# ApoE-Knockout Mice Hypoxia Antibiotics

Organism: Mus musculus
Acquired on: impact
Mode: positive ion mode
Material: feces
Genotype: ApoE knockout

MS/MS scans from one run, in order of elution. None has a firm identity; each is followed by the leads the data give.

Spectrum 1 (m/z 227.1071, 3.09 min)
INTENSE (above 50% of base peak): 165.0705 [C13H9+ (loss of C2H6O2)] | MODERATE (10-50%): 91.0545 [C7H7+], 103.0540 [C8H7+], 121.0660, 141.0704 [C11H9+ (loss of C4H6O2)], 152.0631 [C12H8+•], 166.0776 [C13H10+•], 167.0843, 176.0607, 177.0689, 178.0760, 181.0628, 183.0816, 194.0724 [C14H10O+•], 195.0792, 211.0760 [C14H11O2+ (loss of CH4)], 212.0836 [C14H12O2+•] | FAINT (below 10%): 115.0554, 117.0701 [C9H9+], 128.0620, 149.0616, 168.0911, 179.0844, 182.0718, 184.0863, 193.0636, 196.0874, 227.1069 [C15H15O2+ precursor]
ID: C15H15O2+; most likely C15H14O2 as [M+H]+. No structure assigned. This scan alone may not settle the call. Confidence 0.91.
Possible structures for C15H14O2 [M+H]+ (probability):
  Pinosylvin methyl ether, COc1cc(O)cc(C=Cc2ccccc2)c1: 27%
  2-methoxy-5-[(E)-2-phenylethenyl]phenol, COc1ccc(C=Cc2ccccc2)cc1O: 4%
  5-methoxy-2-[(E)-2-phenylethenyl]phenol, COc1ccc(C=Cc2ccccc2)c(O)c1: 4%
  none of these: 65%

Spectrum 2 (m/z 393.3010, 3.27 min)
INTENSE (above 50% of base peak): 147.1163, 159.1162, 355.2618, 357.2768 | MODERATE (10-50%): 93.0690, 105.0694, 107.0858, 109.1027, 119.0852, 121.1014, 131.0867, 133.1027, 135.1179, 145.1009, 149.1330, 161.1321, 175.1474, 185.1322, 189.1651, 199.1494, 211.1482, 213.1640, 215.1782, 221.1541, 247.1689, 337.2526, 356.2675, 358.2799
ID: Composition C24H41O4+; not identified further.

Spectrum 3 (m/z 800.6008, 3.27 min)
INTENSE (above 50% of base peak): 355.2629 [C24H35O2+], 373.2731 [C24H37O3+], 408.3103 [C24H42NO4+], 413.2652 | MODERATE (10-50%): 337.2527 [C24H33O+], 356.2663, 357.2773 [C24H37O2+], 374.2767, 409.3120, 414.2682 | FAINT (below 10%): 184.0737, 338.2529 [C16H36NO6+], 358.2817, 375.2803, 410.2572, 410.3183, 410.7585, 411.2614
ID: Ion formula probably C48H82NO8+. Confidence 0.62.

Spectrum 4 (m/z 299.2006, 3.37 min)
INTENSE (above 50% of base peak): 133.1013 [C10H13+], 155.0861 [C12H11+], 197.1320 [C15H17+], 211.1470, 253.1948 [C19H25+ (loss of CH2O2)] | MODERATE (10-50%): 105.0704 [C8H9+], 117.0689 [C9H9+], 129.0684, 131.0866, 141.0719, 143.0859 [C11H11+], 156.0895, 159.1176 [C12H15+], 169.1013 [C13H13+], 171.1168 [C13H15+], 173.1328 [C13H17+], 182.1064, 183.1157, 185.1342, 195.1186, 198.1372, 210.1415, 212.1529, 221.1337 [C17H17+ (loss of C3H10O2)], 254.1994 | FAINT (below 10%): 107.0852 [C8H11+], 167.0867, 170.1070
ID: C20H27O2+; most likely C20H26O2 as [M+H]+. No structure assigned. Likely class: Prenol lipids. Confidence 0.82.
Possible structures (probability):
  CC(C)c1ccc2c(c1)C(O)CC1C(C)(C(=O)O)CCCC21C as [M+H-H2O]+: 17%
  CC(C)c1ccc2c(c1)CC=C1C(C)(C(=O)O)CCCC12C as [M+H]+: 5%
  CC(C)c1ccc2c(c1)CC1OC(=O)C3(C)CCCC2(C)C13 as [M+H]+: 5%
  none of these: 73%

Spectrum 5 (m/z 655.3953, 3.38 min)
INTENSE (above 50% of base peak): 321.1818 [C20H26NaO2+], 339.1935 [C20H28NaO3+] | MODERATE (10-50%): 321.1295 [C15H22NaO6+], 322.1845, 337.2374 [C20H33O4+], 340.1915 | FAINT (below 10%): 105.0350, 116.0701, 135.0827, 135.1167 [C10H15+], 146.0064, 146.9826, 147.1180, 187.1134, 253.1899, 266.1421, 275.2071, 295.2209, 300.2099, 323.1849, 324.1629, 335.2280, 337.1048 [C18H18NaO5+], 351.1738, 377.9597, 445.2345 [C27H34NaO4+], 636.6660, 637.3948
ID: Ion formula probably C40H56NaO6+. Confidence 0.78.

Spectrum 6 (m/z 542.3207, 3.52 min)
INTENSE (above 50% of base peak): 184.0748 [C12H10NO+] | MODERATE (10-50%): 104.1069 [C5H14NO+], 146.9821, 187.1121 [C13H15O+], 337.2742 [C21H37O3+], 483.2490 [C25H40O7P+ (loss of C3H9N)], 484.2498, 485.2538, 542.3187 [C28H49NO7P+ precursor] | FAINT (below 10%): 98.9856, 103.0505, 105.1105, 107.0899, 121.0637, 124.9983, 135.0851, 135.1151, 161.1327 [C12H17+], 164.9923, 165.0575, 173.1318 [C13H17+], 183.9550, 186.1030, 189.1115 [C9H17O4+], 192.1054, 239.1061 [C16H15O2+], 292.1565, 439.2200
ID: Tentatively the lipid LPC 20:5 (C28H48NO7P, [M+H]+). This scan alone may not settle the call. Confidence 0.61.

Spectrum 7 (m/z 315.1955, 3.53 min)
INTENSE (above 50% of base peak): 187.1119 [C13H15O+] | MODERATE (10-50%): 129.0679, 147.0801 [C10H11O+], 157.0667, 171.0817, 188.1134, 199.1124 [C14H15O+], 213.1287, 227.1453 | FAINT (below 10%): 131.0838, 133.1010 [C10H13+], 145.0627, 145.0988, 147.1158, 173.0955 [C12H13O+], 173.1336, 181.1010 [C14H13+], 184.0730, 185.0934, 193.0977, 197.1330 [C15H17+], 200.1165, 209.1309, 214.1304, 226.1377, 269.1925, 271.2036, 315.1978 [C20H27O3+ precursor]
ID: [M+H]+ of C20H26O3; a weak lead is CC(C)c1ccc2c(c1)C(=O)CC1C(C)(C(=O)O)CCCC21C or something close to it. This scan alone may not settle the call. Confidence 0.52.
Possible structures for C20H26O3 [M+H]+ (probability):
  CC(C)c1ccc2c(c1)C(=O)CC1C(C)(C(=O)O)CCCC21C: 42%
  CCc1c(C)ccc2c1C(=O)CC1C(C)(C(=O)O)CCCC21C: 4%
  CC(C)c1ccc2c(c1)C(=O)C(O)C1C(C)(C=O)CCCC21C: 3%
  none of these: 51%

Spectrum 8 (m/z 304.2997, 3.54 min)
INTENSE (above 50% of base peak): 91.0543 [C7H7+], 212.2375 [C14H30N+ (loss of C7H8)] | MODERATE (10-50%): 92.0512, 136.1124 [C9H14N+], 145.1032, 173.1371, 184.0745, 195.1230, 213.2419, 304.2979 [C21H38N+ precursor] | FAINT (below 10%): 82.9446, 91.0064, 93.0696 [C7H9+], 102.0966, 113.0625, 127.9919, 146.1004, 151.1499, 156.8857, 157.0029, 181.0312, 201.9438, 217.8932, 241.0982, 254.9634, 258.0154, 261.0020, 272.9940
ID: [M]+ of C21H38N; a weak lead is Benzododecinium, CCCCCCCCCCCC[N+](C)(C)Cc1ccccc1 or something close to it. Likely class: Benzene and substituted derivatives. Confidence 0.58.
Possible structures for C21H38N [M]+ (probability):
  Benzododecinium, CCCCCCCCCCCC[N+](C)(C)Cc1ccccc1: 58%
  none of these: 42%

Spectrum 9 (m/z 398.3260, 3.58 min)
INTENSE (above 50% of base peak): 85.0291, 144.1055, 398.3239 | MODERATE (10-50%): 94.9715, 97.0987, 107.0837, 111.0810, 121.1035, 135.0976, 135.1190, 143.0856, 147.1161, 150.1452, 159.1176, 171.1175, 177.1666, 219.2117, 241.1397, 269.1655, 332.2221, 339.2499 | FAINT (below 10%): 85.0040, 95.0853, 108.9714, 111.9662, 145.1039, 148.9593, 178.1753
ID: By mass alone: 171.1175 C13H15+, 159.1176 C12H15+, 147.1161 C11H15+, 143.0856 C11H11+, 111.0810 C7H11O+, 95.0853 C7H11+, 85.0291 C4H5O2+.

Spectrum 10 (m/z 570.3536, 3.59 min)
INTENSE (above 50% of base peak): 184.0730 [C5H15NO4P+] | MODERATE (10-50%): 95.0850 [C7H11+], 104.0922, 104.1089, 145.1007 [C11H13+], 146.9812, 185.0785 | FAINT (below 10%): 86.0989, 109.0982, 122.0297, 153.0901 [C9H13O2+], 163.0169, 166.0679, 187.1115 [C13H15O+], 199.0676, 234.1499 [C14H20NO2+], 253.1857, 283.2099, 313.1719, 337.2243, 340.8506, 364.1588, 387.2832, 429.2581, 437.1787, 460.2464 [C22H39NO7P+], 509.2601, 570.3566 [C30H53NO7P+ precursor]
ID: Ion formula probably C30H53NO7P+. Confidence 0.80.

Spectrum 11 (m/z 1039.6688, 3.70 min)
INTENSE (above 50% of base peak): 184.0738 [C5H15NO4P+] | MODERATE (10-50%): 104.1068 [C5H14NO+], 459.2468, 485.2621, 496.3403, 518.3196, 522.3549, 544.3352, 545.3390 | FAINT (below 10%): 146.9820, 460.2509, 486.2653, 504.3482, 519.3228, 546.3513, 1039.6658 [C52H101N2O14P2+ precursor]
ID: Likely the lipid LPC 18:2 (C26H50NO7P, [2M+H]+). Another ion of the same compound would help confirm this. Confidence 0.85.

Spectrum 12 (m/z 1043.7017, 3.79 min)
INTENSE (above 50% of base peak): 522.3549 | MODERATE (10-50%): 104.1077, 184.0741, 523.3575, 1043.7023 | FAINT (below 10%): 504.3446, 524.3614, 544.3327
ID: Composition C52H105N2O14P2+; not identified further. Much of the strong signal is not assigned to this ion.

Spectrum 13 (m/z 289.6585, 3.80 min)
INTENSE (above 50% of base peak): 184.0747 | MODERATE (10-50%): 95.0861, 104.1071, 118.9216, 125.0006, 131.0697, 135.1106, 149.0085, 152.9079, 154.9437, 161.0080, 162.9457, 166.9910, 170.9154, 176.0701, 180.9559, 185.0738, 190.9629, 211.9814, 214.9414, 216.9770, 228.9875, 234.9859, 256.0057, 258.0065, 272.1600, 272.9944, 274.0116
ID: No confident match or formula.

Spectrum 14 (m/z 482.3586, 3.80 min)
INTENSE (above 50% of base peak): 104.1074 [C5H14NO+], 184.0743 [C5H15NO4P+] | MODERATE (10-50%): 86.0973 [C5H12N+], 105.1121, 124.9990 [C2H6O4P+], 165.0914 [C10H13O2+], 185.0764, 240.0982, 313.2719, 339.2881 [C21H39O3+], 482.3618 [C24H53NO6P+ precursor] | FAINT (below 10%): 98.9835 [H4O4P+], 151.1082, 163.0765, 165.1223, 166.0646, 166.0961, 181.0257 [C5H10O5P+], 182.0316, 205.1202, 231.0552, 273.1826, 308.2905, 309.2997, 340.2913, 399.2384, 464.3784, 480.3410
ID: Likely the lipid LPC O-16:0 (C24H52NO6P, [M+H]+). Confidence 0.73.

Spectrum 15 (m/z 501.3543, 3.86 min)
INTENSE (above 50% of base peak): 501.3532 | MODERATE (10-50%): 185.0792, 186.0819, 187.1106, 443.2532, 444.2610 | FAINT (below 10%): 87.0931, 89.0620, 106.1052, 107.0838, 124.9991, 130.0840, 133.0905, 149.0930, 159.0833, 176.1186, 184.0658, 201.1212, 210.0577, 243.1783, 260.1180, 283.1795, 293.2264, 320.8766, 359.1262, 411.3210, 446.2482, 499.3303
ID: Ion formula probably C29H50NaO5+. Another ion of the same compound would help confirm this.

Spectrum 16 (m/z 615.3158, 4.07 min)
INTENSE (above 50% of base peak): 202.0832, 315.1699 [C18H23N2O3+] | MODERATE (10-50%): 140.0698 [C7H10NO2+], 148.0718 [C4H10N3O3+], 203.0867, 311.1380, 316.1722 [C13H27NNaO6+], 327.1675, 433.2929, 615.3150 [C33H44N4NaO6+ precursor] | FAINT (below 10%): 92.9755, 109.1021 [C8H13+], 151.1009, 159.1151, 184.0779, 189.1143 [C10H13N4+], 209.1268 [C9H18N2NaO2+], 255.1714, 257.2324 [C13H29N4O+], 279.1384 [C19H19O2+], 280.1283, 283.1427 [C15H20N2NaO2+], 283.1799 [C18H23N2O+], 295.2266 [C18H31O3+], 300.1584, 313.1519, 321.2379 [C15H33N2O5+], 441.2354 [C23H34N2NaO5+]
ID: C33H44N4NaO6+; most likely C33H44N4O6 as [M+Na]+. No structure assigned. This scan alone may not settle the call. Confidence 0.84.
Possible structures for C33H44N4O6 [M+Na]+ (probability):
  Urobilinogen, CCC1=C(C)C(Cc2[nH]c(Cc3[nH]c(CC4NC(=O)C(C)=C4CC)c(C)c3CCC(=O)O)c(CCC(=O)O)c2C)NC1=O: 45%
  CCC1=C(C)C(Cc2[nH]c(Cc3[nH]c(CC4NC(=O)C(CC)=C4C)c(C)c3CCC(=O)O)c(CCC(=O)O)c2C)NC1=O: 13%
  none of these: 42%

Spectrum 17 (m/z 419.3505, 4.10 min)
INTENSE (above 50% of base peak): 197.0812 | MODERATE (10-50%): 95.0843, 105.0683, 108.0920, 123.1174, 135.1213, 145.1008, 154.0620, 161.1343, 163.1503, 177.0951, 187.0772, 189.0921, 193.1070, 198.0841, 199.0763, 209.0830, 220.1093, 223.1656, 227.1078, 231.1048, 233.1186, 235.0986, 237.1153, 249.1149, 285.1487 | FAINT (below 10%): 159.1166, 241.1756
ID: Ion formula probably C27H47O3+. Much of the strong signal is not assigned to this ion.

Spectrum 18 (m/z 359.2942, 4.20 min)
INTENSE (above 50% of base peak): 107.0846 [C8H11+], 121.1009 [C9H13+], 135.1174 [C10H15+], 149.1339, 163.1484 [C12H19+] | MODERATE (10-50%): 81.0715, 93.0701 [C7H9+], 95.0852 [C7H11+], 105.0704 [C8H9+], 109.1003 [C8H13+], 119.0843, 123.1157, 133.1014 [C10H13+], 136.1198, 151.1125 [C10H15O+], 161.1014, 161.1325 [C12H17+], 163.1128, 175.1496, 177.1650, 181.1228 [C11H17O2+], 187.1488 [C14H19+], 189.1622, 191.1433 [C13H19O+], 195.1403, 203.1789 [C15H23+], 231.2113 [C17H27+], 359.2917 [C24H39O2+ precursor]
ID: Tentatively Lithocholic acid, CC(CCC(=O)O)C1CCC2C3CCC4CC(O)CCC4(C)C3CCC12C (C24H40O3, [M+H-H2O]+). Confidence 0.59.
Possible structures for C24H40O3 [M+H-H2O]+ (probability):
  Lithocholic acid, CC(CCC(=O)O)C1CCC2C3CCC4CC(O)CCC4(C)C3CCC12C: 59%
  CC(CCC(=O)O)C1CCC2C3CCC4CCCC(O)C4(C)C3CCC12C: 4%
  7alpha-Hydroxy-5beta-cholan-24-oic Acid, CC(CCC(=O)O)C1CCC2C3C(O)CC4CCCCC4(C)C3CCC12C: 3%
  none of these: 34%

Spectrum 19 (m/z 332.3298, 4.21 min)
INTENSE (above 50% of base peak): 91.0533 [C7H7+], 240.2693 [C16H34N+ (loss of C7H8)] | MODERATE (10-50%): 332.3286 [C23H42N+ precursor] | FAINT (below 10%): 92.0557, 105.0248, 119.0932, 124.9930, 128.1406, 131.0035, 147.0819, 149.0629, 151.0715, 155.8423, 157.1102, 177.1242, 199.1154, 204.0369, 208.1169, 211.1540, 240.2243, 241.2699, 248.0535
ID: Composition C23H42N+; not identified further. This scan alone may not settle the call. Confidence 0.96.
